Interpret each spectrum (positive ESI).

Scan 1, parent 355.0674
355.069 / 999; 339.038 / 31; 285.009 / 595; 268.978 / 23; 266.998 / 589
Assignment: Likely siloxane background ion. Confidence 0.95. RT = 3533 s

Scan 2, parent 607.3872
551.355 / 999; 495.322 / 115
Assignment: Best ion formula, uncertain: C38H56O4P+. A better scan would help confirm this. Some main peaks are unassigned, so the spectrum may be mixed. RT = 3532 s

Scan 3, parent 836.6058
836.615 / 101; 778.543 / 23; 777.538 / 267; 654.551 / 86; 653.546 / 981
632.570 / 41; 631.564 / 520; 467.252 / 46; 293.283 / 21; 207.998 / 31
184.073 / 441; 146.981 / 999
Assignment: Tentatively the lipid PC 38:2 (C46H88NO8P, [M+Na]+). A better scan would help confirm this. Confidence 0.56. RT = 3561 s.
Peak formulas, by exact mass: 836.615: C46H88NNaO8P+ (precursor); 777.538: C43H79NaO8P+ loss of C3H9N; 467.252: C23H41NaO6P+; 146.981: C2H5NaO4P+

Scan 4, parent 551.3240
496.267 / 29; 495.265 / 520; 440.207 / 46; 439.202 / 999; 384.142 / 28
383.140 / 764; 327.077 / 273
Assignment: Tentatively bis(2,4-ditert-butylphenyl) phenyl phosphate, CC(C)(C)c1ccc(OP(=O)(Oc2ccccc2)Oc2ccc(C(C)(C)C)cc2C(C)(C)C)c(C(C)(C)C)c1 (C34H47O4P, [M+H]+). Confidence 0.55. RT = 3533 s.
Peak formulas, by exact mass: 495.265: C30H40O4P+ loss of C4H8; 439.202: C26H32O4P+; 383.140: C22H24O4P+; 327.077: C18H16O4P+
Chance of each structure for C34H47O4P [M+H]+: 55% bis(2,4-ditert-butylphenyl) phenyl phosphate, CC(C)(C)c1ccc(OP(=O)(Oc2ccccc2)Oc2ccc(C(C)(C)C)cc2C(C)(C)C)c(C(C)(C)C)c1; 45% other

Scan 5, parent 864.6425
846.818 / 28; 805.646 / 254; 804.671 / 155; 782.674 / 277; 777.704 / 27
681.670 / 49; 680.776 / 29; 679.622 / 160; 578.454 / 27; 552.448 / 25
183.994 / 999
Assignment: Tentatively the lipid PC 42:5 (C50H90NO8P, [M+H]+). Confidence 0.61. RT = 3583 s.
Peak formulas, by exact mass: 805.646: C49H90O6P+ loss of CHNO2; 679.622: C43H83O5+

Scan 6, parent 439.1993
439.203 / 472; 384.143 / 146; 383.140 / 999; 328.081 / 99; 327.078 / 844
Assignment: Likely formula C26H31O4P ([M+H]+, ion C26H32O4P+). Confidence 0.78. RT = 3541 s.
Peak formulas, by exact mass: 439.203: C26H32O4P+ (precursor); 383.140: C22H24O4P+ loss of C4H8; 327.078: C18H16O4P+
Chance of each structure for C26H31O4P [M+H]+: 30% bis(4-tert-butylphenyl) phenyl phosphate, CC(C)(C)c1ccc(OP(=O)(Oc2ccccc2)Oc2ccc(C(C)(C)C)cc2)cc1; 12% bis(2-tert-butylphenyl) phenyl phosphate, CC(C)(C)c1ccccc1OP(=O)(Oc1ccccc1)Oc1ccccc1C(C)(C)C; 3% (2,4-ditert-butylphenyl) diphenyl phosphate, CC(C)(C)c1ccc(OP(=O)(Oc2ccccc2)Oc2ccccc2)c(C(C)(C)C)c1; 55% other

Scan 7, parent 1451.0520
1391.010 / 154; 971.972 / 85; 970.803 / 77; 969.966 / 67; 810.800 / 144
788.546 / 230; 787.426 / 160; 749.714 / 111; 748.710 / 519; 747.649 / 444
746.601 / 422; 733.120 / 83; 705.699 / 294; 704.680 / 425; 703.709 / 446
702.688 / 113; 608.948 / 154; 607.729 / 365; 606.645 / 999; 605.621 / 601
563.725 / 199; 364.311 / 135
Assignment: Best ion formula, uncertain: C79H154NO17P2+. A better scan would help confirm this. Some main peaks are unassigned, so the spectrum may be mixed. RT = 3543 s

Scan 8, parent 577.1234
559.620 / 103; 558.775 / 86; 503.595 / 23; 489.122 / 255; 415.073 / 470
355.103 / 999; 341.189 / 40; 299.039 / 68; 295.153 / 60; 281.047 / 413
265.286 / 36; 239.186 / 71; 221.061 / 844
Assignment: Likely siloxane background ion. A better scan would help confirm this. Confidence 0.93. RT = 3529 s

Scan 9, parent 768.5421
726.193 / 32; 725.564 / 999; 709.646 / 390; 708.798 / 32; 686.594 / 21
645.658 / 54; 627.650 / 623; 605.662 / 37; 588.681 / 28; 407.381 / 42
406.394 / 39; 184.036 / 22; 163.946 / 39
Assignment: Ion formula C41H80NNaO8P+; adduct and structure open. A better scan would help confirm this. Some main peaks are unassigned, so the spectrum may be mixed. RT = 3551 s

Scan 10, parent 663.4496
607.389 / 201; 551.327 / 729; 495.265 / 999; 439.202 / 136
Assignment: Likely Tris(2,4-di-tert-butylphenyl)phosphate, CC(C)(C)c1ccc(OP(=O)(Oc2ccc(C(C)(C)C)cc2C(C)(C)C)Oc2ccc(C(C)(C)C)cc2C(C)(C)C)c(C(C)(C)C)c1 or a close isomer (C42H63O4P, [M+H]+). Confidence 0.75. RT = 3590 s.
Peak formulas, by exact mass: 607.389: C38H56O4P+ loss of C4H8; 551.327: C34H48O4P+; 495.265: C30H40O4P+; 439.202: C26H32O4P+
Chance of each structure for C42H63O4P [M+H]+: 40% Tris(2,4-di-tert-butylphenyl)phosphate, CC(C)(C)c1ccc(OP(=O)(Oc2ccc(C(C)(C)C)cc2C(C)(C)C)Oc2ccc(C(C)(C)C)cc2C(C)(C)C)c(C(C)(C)C)c1; 4% tris(3,5-ditert-butylphenyl) phosphate, CC(C)(C)c1cc(OP(=O)(Oc2cc(C(C)(C)C)cc(C(C)(C)C)c2)Oc2cc(C(C)(C)C)cc(C(C)(C)C)c2)cc(C(C)(C)C)c1; 56% other

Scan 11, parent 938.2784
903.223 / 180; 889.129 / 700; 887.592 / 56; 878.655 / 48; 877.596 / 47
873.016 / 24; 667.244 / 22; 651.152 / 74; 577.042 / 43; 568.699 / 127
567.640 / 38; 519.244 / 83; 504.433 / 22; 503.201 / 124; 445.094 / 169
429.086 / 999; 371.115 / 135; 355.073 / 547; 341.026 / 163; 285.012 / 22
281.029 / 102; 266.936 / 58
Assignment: Likely siloxane background ion. A better scan would help confirm this. Confidence 0.93. RT = 3526 s

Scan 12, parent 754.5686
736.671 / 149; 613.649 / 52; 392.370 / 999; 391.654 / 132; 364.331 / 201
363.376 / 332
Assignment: Ion formula C43H81NO7P+; adduct and structure open. A better scan would help confirm this. Some main peaks are unassigned, so the spectrum may be mixed. RT = 3575 s

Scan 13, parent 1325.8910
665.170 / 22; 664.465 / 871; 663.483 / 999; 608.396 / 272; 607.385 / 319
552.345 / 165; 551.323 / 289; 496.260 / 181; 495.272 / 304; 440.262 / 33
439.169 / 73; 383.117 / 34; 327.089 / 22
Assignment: Best ion formula, uncertain: C84H127O8P2+. Another ion of the same compound would help confirm this. Some main peaks are unassigned, so the spectrum may be mixed. RT = 3536 s

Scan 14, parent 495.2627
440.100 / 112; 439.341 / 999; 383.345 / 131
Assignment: Ion formula C30H40O4P+; adduct and structure open. A better scan would help confirm this. Some main peaks are unassigned, so the spectrum may be mixed. RT = 3535 s

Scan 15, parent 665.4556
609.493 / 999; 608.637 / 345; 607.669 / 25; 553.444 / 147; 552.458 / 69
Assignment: Best ion formula, uncertain: C42H64O4P+. What was isolated is the M+2 isotope of that ion. RT = 3529 s

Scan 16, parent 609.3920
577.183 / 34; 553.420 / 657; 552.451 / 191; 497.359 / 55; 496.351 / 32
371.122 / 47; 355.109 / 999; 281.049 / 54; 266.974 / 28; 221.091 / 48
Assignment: Best ion formula, uncertain: C38H56O4P+. What was isolated is the M+2 isotope of that ion. Confidence 0.60. RT = 3542 s

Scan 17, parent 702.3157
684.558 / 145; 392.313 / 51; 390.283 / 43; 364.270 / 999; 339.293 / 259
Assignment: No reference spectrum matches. Formula: undetermined. RT = 3567 s

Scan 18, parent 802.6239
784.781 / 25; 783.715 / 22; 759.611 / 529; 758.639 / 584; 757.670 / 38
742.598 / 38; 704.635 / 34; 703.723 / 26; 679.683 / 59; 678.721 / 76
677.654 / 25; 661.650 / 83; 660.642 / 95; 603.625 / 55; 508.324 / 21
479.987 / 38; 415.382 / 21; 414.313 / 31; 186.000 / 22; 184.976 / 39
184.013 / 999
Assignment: Best ion formula, uncertain: C45H89NO8P+. A better scan would help confirm this. Confidence 0.63. RT = 3578 s.
Peak formulas, by exact mass: 758.639: C44H89NO6P+ loss of CO2; 661.650: C44H85O3+

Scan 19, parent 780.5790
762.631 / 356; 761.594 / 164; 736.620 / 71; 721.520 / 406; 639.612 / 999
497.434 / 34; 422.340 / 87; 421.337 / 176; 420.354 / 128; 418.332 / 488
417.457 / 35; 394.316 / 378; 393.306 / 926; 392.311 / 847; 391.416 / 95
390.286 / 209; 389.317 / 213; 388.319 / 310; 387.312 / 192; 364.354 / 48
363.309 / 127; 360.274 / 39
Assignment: Best ion formula, uncertain: C45H81NO7P+. What was isolated is the M+2 isotope of that ion. RT = 3573 s

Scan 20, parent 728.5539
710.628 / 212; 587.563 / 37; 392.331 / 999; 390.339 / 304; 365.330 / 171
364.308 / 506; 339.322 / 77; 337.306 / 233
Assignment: Best ion formula, uncertain: C41H79NO7P+. A better scan would help confirm this. Confidence 0.77. RT = 3543 s.
Peak formulas, by exact mass: 392.331: C28H42N+

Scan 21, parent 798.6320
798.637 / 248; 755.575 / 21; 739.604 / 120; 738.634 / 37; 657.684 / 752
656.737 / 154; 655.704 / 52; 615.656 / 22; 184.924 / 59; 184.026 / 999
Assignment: Best ion formula, uncertain: C46H89NO7P+. A better scan would help confirm this. Some main peaks are unassigned, so the spectrum may be mixed. RT = 3576 s

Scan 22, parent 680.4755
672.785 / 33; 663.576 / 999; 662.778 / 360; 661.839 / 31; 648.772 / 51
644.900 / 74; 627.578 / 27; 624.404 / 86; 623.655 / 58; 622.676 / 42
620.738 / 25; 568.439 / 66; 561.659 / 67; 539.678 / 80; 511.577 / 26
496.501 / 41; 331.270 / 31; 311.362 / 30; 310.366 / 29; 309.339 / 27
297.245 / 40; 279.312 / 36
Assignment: Best ion formula, uncertain: C42H67NO4P+. Another ion of the same compound would help confirm this. Some main peaks are unassigned, so the spectrum may be mixed. RT = 3529 s

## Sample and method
Source: Homo sapiens
MS platform: LTQ Orbitrap Velos
Preparation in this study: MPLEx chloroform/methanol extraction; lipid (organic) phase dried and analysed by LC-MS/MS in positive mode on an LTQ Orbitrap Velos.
Run details: method: lipidomics, positive mode; treatment: MERS-CoV delta35 mutant infection; time: 0 hours; material: Calu-3 2B4 cells
Title: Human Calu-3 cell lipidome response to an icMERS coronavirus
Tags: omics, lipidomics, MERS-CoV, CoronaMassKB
